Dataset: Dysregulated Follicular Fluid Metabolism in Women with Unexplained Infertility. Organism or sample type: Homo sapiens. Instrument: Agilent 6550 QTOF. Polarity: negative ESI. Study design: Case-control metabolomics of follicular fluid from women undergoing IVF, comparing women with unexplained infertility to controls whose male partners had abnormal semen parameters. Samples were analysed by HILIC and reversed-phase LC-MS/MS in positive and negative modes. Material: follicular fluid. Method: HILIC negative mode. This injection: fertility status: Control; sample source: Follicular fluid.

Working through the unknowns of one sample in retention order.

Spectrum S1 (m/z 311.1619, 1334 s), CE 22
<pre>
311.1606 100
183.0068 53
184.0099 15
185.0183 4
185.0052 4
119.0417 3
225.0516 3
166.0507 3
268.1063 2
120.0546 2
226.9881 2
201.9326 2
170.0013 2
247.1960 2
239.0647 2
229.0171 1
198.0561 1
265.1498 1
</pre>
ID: Tentative formulas, best first: C20H23O3- (20% of fragment height).

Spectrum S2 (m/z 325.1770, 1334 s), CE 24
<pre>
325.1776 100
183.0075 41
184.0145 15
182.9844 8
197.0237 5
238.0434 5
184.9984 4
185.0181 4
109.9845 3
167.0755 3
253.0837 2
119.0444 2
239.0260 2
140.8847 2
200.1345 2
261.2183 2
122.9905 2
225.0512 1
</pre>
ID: Tentative formulas, best first: C21H25O3- (36% of fragment height).

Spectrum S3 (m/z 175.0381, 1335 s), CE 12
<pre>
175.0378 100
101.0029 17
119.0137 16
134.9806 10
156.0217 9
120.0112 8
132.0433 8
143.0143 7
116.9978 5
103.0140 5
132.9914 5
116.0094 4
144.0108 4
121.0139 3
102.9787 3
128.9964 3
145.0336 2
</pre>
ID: Reads as calcium adduct ion (CaC4H11N2O3-). A better scan would help confirm this. (p = 0.75)

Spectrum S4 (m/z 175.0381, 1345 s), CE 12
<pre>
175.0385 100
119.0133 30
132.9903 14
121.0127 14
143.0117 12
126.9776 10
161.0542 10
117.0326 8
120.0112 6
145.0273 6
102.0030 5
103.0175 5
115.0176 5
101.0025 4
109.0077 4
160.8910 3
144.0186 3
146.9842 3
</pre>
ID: Tentative composition C10H7O3-. A better scan would help confirm this.

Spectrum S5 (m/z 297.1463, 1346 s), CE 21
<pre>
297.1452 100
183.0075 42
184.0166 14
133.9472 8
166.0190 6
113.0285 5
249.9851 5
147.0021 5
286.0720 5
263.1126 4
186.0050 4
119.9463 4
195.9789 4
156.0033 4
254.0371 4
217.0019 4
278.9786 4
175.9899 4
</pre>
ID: Tentative composition C19H21O3-. A better scan would help confirm this.

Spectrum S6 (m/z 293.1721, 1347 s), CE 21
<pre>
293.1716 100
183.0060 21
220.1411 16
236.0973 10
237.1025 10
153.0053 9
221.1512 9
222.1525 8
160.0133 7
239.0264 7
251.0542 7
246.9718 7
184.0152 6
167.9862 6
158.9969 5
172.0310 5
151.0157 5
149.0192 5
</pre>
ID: Tentative composition C17H25O4-. A better scan would help confirm this.

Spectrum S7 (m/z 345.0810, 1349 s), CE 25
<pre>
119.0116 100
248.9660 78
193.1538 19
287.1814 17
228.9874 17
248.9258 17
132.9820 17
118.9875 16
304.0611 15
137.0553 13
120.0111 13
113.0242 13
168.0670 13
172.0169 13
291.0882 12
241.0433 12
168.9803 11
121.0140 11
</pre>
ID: Small ions: 113.0242 C5H5O3-.

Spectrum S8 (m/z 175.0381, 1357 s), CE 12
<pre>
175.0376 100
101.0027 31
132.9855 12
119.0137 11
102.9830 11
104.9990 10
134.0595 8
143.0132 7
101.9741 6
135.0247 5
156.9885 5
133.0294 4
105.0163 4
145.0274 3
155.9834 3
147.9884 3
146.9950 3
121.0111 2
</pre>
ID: Tentative composition C10H7O3-. A better scan would help confirm this.

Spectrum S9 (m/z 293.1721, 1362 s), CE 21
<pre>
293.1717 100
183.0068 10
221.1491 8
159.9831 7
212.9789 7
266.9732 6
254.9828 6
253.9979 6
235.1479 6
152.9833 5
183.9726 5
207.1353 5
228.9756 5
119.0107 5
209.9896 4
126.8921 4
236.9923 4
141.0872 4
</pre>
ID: Tentative composition C17H25O4-. A better scan would help confirm this.

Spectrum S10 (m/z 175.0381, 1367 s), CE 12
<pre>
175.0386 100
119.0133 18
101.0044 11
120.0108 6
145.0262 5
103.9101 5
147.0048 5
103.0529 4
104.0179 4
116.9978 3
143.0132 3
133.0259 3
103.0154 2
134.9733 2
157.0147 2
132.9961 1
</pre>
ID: Reads as calcium adduct ion (CaC5H10N3Na-). (p = 0.59)

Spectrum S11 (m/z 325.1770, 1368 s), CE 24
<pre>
325.1765 100 [C21H25O3- (precursor)]
183.0073 57
238.0446 12
184.0111 9
119.0477 6
197.0227 5
150.8817 4
182.9745 4
265.1391 4
183.9951 3
169.9961 3
210.8353 3
190.9884 3
198.0316 3
253.0854 2 [C16H13O3- loss of C5H12]
212.0474 2
184.9745 2
130.9780 2
</pre>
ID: Tentative composition C21H25O3-. A better scan would help confirm this. (p = 0.82).
Candidates for C21H26O3 [M-H]-, with the chance of each: 0.17 Octabenzone, CCCCCCCCOc1ccc(C(=O)c2ccccc2)c(O)c1 | 0.83 not listed
